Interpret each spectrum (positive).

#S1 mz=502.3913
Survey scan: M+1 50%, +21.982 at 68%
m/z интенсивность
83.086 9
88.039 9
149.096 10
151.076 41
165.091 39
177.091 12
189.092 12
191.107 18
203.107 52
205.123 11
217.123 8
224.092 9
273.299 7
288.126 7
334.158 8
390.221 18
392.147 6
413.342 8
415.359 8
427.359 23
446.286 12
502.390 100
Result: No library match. Formula candidates: C31H52NO4+ (score 0.45, explains 71%). Losses from the precursor: C2H5NO2 to 427.359. Fragments with one fitting formula: 165.091 C10H13O2+, 151.076 C9H11O2+, 149.096 C10H13O+, 88.039 C3H6NO2+, 83.086 C6H11+. Retention 257 s. Collision energy 35.

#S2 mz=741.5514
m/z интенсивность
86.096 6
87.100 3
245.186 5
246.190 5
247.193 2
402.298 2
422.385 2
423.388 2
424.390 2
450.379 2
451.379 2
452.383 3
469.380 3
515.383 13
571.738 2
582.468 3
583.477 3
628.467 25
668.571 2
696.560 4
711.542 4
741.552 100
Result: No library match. No formula scored well. Fragments with one fitting formula: 86.096 C5H12N+. Often a marker: 86.096 (leucine or isoleucine immonium); isomers are possible. The spectrum may be mixed. Retention 258 s. Collision energy 35.

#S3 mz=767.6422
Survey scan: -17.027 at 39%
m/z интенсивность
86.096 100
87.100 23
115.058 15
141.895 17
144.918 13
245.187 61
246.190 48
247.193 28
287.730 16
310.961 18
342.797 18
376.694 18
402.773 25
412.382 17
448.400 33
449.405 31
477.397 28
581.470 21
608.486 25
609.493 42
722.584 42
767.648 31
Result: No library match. No formula scored well. Losses from the precursor: C2H7N to 722.584. Fragments with one fitting formula: 86.096 C5H12N+. Often a marker: 86.096 (leucine or isoleucine immonium); isomers are possible. Retention 258 s. Collision energy 35.

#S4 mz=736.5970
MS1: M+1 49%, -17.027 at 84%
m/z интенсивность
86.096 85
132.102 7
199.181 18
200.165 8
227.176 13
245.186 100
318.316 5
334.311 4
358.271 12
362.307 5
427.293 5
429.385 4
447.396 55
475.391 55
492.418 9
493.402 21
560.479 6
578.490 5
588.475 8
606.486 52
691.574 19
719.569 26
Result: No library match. No formula scored well. Losses from the precursor: NH3 to 719.569, CH3NO to 691.574. Fragments with one fitting formula: 132.102 C6H14NO2+, 86.096 C5H12N+. Retention 260 s. Collision energy 35.

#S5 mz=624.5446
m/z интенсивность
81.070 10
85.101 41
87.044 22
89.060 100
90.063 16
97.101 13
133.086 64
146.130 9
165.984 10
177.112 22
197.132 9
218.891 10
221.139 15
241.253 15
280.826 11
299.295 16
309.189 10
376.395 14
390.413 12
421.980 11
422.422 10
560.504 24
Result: Ion C34H74NO8+, likely [M+NH4]+ of C34H70O8; structure open. Confidence 0.85. The spectrum may be mixed. Retention 261 s. Collision energy 35.
Peak formulas, by exact mass: 81.070: C6H9+ | 85.101: C6H13+ | 87.044: C4H7O2+ | 97.101: C7H13+ | 197.132: C15H17+ | 241.253: C16H33O+ | 299.295: C19H39O2+

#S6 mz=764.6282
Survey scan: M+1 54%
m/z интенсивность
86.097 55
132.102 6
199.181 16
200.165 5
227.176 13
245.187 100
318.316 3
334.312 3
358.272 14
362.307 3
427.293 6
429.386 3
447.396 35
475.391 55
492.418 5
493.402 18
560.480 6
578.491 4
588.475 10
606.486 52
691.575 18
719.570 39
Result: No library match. No formula scored well. Losses from the precursor: C2H7N to 719.570. Fragments with one fitting formula: 132.102 C6H14NO2+, 86.097 C5H12N+. Often a marker: 86.097 (leucine or isoleucine immonium); isomers are possible. Retention 261 s. Collision energy 35.

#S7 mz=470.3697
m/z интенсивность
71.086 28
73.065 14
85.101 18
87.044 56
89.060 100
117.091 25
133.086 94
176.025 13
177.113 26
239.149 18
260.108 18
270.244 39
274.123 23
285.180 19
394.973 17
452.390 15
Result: Best ion formula, uncertain: C23H52NO8+. Confidence 0.65. Retention 261 s. Collision energy 35.
Candidates for C23H48O8 [M+NH4]+, with the chance of each: CCCCCCCCCOCCOCCOCCOCCOCCOCCOCCO (28%) | something else (72%)
Peak formulas, by exact mass: 71.086: C5H11+ | 73.065: C4H9O+ | 85.101: C6H13+ | 87.044: C4H7O2+ | 89.060: C4H9O2+ | 117.091: C6H13O2+ | 177.113: C8H17O4+ | 239.149: C10H23O6+

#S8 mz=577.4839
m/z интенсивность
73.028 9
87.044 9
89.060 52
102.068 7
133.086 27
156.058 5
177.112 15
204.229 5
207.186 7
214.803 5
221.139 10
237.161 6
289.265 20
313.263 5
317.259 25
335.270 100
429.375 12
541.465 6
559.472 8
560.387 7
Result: Best ion formula, uncertain: C36H65O5+. This ion alone may not settle the call. The spectrum may be mixed. Retention 262 s. Collision energy 35.

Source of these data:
Species: Homo sapiens
Mass spectrometer: Obitrap ID-X Tribrid
Material: tibial bone
Decomposition stage: Skeletonised
Method: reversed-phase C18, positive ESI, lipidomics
Clinical group: deceased body donor
Time: 219 days post-mortem
Title: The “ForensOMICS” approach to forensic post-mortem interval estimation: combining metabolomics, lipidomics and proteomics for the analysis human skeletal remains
